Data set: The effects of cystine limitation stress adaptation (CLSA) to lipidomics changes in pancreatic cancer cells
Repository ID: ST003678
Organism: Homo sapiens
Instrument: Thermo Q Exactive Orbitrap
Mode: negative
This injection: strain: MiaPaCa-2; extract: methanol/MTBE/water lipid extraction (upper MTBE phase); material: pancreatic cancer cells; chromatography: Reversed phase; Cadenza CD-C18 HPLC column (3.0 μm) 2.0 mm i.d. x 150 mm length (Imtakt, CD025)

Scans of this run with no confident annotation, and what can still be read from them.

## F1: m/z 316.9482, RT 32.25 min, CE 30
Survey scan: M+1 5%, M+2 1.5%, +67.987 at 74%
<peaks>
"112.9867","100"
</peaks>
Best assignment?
Reads as salt cluster ion (C5H5O10Na4-).

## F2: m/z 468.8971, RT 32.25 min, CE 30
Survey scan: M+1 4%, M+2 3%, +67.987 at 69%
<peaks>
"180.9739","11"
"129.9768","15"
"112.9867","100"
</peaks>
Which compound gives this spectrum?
Reads as salt cluster ion (C7H3O10F6Na3K-).

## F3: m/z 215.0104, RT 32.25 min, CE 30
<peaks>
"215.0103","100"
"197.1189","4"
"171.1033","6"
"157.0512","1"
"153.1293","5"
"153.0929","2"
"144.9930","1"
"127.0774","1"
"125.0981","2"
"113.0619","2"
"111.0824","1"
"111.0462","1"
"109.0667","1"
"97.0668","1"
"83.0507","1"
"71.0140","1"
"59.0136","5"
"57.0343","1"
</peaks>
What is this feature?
Small ions: 83.0507 C5H7O-, 71.0140 C3H3O2-, 59.0136 C2H3O2-, 57.0343 C3H5O-. The spectrum may be mixed.

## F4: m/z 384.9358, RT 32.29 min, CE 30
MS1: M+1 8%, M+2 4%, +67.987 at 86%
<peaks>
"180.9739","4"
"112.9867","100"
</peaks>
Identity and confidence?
Reads as salt cluster ion (C6O6F9Na2-).

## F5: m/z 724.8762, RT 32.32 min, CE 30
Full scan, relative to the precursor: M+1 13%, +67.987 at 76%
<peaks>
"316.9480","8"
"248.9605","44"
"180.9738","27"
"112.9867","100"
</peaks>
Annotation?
Reads as salt cluster ion (C11H7O18F6Na8-).

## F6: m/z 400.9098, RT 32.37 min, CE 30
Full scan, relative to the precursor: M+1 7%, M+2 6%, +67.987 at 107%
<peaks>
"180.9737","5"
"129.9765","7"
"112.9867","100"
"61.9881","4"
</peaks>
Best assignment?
Reads as inorganic or metal-containing ion.

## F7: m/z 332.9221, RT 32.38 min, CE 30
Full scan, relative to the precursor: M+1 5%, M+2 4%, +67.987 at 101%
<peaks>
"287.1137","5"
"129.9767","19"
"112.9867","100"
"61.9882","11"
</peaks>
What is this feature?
Reads as inorganic or metal-containing ion.

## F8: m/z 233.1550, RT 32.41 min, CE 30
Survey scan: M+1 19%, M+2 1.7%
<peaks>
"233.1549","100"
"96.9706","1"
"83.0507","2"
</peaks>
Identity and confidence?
Ion formula C15H21O2-; adduct and structure open. This scan alone may not settle the call.
Peak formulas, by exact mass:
233.1549 = precursor
83.0507 = C5H7O-

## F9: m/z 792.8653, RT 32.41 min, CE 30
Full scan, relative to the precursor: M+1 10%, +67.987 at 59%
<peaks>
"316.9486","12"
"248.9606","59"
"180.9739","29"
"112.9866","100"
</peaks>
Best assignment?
Reads as salt cluster ion (C12H8O20F6Na9-).

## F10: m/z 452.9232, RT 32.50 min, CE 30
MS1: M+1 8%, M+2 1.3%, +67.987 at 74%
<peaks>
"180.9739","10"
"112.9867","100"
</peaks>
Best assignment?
Reads as salt cluster ion (C7H7O14Na6-).

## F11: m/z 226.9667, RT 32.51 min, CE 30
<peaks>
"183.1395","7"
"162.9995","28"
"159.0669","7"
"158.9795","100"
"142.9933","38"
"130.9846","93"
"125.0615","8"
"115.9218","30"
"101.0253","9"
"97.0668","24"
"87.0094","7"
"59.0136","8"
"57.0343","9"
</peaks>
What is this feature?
No confident match or formula. The spectrum may be mixed.

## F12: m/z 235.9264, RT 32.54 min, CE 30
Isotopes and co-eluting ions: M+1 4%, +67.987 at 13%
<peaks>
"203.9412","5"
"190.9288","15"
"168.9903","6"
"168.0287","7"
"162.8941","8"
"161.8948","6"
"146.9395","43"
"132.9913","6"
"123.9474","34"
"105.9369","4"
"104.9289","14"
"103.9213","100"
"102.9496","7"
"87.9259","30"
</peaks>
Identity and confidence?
Reads as inorganic or metal-containing ion.

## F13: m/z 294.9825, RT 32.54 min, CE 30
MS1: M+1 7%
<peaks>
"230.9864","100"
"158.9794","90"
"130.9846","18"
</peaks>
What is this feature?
Reads as inorganic or metal-containing ion.

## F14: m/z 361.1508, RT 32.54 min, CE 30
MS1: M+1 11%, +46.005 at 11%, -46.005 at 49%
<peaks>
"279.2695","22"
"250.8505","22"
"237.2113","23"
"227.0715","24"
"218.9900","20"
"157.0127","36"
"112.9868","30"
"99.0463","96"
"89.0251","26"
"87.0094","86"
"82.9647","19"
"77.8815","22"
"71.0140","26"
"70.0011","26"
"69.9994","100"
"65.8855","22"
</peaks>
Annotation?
Small ions: 89.0251 C3H5O3-, 87.0094 C3H3O3-, 71.0140 C3H3O2-.

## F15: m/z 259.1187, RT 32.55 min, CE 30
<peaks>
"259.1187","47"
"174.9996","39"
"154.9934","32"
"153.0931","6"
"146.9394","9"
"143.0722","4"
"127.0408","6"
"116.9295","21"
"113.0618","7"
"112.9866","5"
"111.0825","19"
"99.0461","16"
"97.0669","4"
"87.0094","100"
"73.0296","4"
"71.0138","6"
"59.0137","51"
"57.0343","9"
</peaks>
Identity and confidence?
Tentative composition C12H19O6-. The spectrum may be mixed.
Peak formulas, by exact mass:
259.1187 = precursor
153.0931 = C9H13O2-
143.0722 = C7H11O3-
127.0408 = C6H7O3-
113.0618 = C6H9O2-
111.0825 = C7H11O-
99.0461 = C5H7O2-
97.0669 = C6H9O-
87.0094 = C3H3O3-
73.0296 = C3H5O2-
71.0138 = C3H3O2-
59.0137 = C2H3O2-
57.0343 = C3H5O-

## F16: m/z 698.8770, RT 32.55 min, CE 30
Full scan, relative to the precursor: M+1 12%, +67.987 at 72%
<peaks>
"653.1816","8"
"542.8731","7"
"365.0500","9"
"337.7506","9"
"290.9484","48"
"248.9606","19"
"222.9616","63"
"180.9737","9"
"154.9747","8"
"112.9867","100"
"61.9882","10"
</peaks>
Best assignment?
Reads as inorganic or metal-containing ion.

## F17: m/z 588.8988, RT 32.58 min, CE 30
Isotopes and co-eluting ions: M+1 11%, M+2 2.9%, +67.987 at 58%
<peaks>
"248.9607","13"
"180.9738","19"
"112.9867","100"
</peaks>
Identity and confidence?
Reads as inorganic or metal-containing ion.

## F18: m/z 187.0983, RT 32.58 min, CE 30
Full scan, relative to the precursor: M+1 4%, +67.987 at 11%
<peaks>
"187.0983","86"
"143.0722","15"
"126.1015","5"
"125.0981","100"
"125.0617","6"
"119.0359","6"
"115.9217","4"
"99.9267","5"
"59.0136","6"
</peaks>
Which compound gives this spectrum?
Tentative composition C9H15O4-. This spectrum alone may not be enough to confirm it.
Peak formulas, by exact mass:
187.0983 = precursor
143.0722 = C7H11O3- loss of C2H4O
125.0981 = C8H13O- loss of CH2O3
125.0617 = C7H9O2- loss of C2H6O2
119.0359 = C4H7O4- loss of C5H8
59.0136 = C2H3O2-

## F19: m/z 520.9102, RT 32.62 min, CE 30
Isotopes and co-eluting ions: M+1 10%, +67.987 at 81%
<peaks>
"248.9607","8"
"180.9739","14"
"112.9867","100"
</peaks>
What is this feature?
Reads as inorganic or metal-containing ion.

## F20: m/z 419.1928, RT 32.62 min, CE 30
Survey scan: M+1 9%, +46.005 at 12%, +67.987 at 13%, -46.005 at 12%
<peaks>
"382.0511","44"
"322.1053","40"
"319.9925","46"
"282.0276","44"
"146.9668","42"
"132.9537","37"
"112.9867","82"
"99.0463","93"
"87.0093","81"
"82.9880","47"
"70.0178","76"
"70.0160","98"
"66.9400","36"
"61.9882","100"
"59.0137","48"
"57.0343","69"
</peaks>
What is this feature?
Tentative composition C19H31O10-. This spectrum alone may not be enough to confirm it. Much of the strong signal is not assigned to this ion.

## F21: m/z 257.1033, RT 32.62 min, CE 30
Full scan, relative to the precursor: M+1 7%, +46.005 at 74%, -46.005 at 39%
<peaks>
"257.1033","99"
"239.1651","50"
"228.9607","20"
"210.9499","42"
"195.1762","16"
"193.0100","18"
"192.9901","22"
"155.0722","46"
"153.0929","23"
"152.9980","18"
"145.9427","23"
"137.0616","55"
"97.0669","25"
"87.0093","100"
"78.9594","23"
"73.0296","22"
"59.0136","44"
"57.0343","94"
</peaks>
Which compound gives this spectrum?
Tentative composition C12H17O6-.
Peak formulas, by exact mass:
257.1033 = precursor
155.0722 = C8H11O3-
153.0929 = C9H13O2-
137.0616 = C8H9O2-
97.0669 = C6H9O-
87.0093 = C3H3O3-
73.0296 = C3H5O2-
59.0136 = C2H3O2-
57.0343 = C3H5O-

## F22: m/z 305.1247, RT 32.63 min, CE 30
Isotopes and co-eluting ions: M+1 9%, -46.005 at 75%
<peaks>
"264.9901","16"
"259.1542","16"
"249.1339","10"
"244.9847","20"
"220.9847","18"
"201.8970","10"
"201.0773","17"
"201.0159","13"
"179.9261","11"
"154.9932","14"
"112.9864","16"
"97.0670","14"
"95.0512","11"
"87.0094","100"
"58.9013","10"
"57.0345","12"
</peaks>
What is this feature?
Tentative composition C13H21O8-. This scan alone may not settle the call.
Peak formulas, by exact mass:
249.1339 = C11H21O6- loss of C2O2
201.0773 = C9H13O5-
95.0512 = C6H7O-
87.0094 = C3H3O3-
57.0345 = C3H5O-

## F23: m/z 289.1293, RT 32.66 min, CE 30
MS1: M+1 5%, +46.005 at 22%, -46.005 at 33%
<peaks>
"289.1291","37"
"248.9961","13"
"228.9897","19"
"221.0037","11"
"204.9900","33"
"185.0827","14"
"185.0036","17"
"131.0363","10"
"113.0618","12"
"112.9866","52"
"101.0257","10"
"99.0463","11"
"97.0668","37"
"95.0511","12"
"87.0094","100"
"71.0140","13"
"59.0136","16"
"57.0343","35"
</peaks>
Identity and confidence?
Tentative composition C13H21O7-.
Peak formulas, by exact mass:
289.1291 = precursor
185.0827 = C9H13O4-
113.0618 = C6H9O2-
97.0668 = C6H9O-
95.0511 = C6H7O-
87.0094 = C3H3O3-
71.0140 = C3H3O2-
59.0136 = C2H3O2-
57.0343 = C3H5O-

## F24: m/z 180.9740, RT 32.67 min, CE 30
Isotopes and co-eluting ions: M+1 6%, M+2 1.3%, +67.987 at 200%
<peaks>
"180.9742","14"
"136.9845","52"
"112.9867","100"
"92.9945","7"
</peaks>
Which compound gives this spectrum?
Reads as inorganic or metal-containing ion.

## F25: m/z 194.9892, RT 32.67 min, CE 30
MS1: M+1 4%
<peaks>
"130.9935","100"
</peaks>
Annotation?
Tentative composition C4HF6O2-. This ion alone may not settle the call.
Peak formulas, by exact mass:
130.9935 = C3F5- loss of CHFO2
